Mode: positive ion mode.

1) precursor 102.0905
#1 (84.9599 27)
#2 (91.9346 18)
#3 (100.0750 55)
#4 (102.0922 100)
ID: Tentative composition C5H12NO+. Possibly formed in the source. Eluted at 1.6 min.

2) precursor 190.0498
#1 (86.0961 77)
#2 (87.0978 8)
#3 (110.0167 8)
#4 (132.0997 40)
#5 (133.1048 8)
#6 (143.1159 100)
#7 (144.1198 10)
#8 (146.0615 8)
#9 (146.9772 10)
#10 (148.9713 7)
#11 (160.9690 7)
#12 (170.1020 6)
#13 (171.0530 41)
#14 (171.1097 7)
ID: Tentative composition C10H8NO3+. A better scan would help confirm this. Some main peaks are unassigned, so the spectrum may be mixed. Eluted at 1.7 min.

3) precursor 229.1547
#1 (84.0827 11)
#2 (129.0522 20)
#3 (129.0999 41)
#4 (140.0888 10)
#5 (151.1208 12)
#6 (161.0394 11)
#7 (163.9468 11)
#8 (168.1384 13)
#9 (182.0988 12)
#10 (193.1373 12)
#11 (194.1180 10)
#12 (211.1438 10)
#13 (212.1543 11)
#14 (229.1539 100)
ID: Tentative composition C11H21N2O3+. A better scan would help confirm this. Eluted at 1.7 min.

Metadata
Organism: Homo sapiens
Acquired on: maXis
Study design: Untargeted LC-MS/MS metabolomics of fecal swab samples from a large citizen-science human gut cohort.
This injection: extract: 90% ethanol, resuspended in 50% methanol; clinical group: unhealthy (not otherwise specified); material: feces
Project: AmericanGut3K dataset
